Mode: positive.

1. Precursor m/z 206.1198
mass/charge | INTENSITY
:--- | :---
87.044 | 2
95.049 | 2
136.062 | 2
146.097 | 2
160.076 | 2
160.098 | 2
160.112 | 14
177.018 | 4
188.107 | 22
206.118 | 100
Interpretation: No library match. No confident formula. Fragments with one fitting formula: 87.044 C4H7O2+. Observed at 31 s.

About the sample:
Organism listed for the study: Homo sapiens
Acquired on: Q Exactive
Extract: ethanol
Material: surface swab
Setting: house
Project: Homechem LCMS data
Accession: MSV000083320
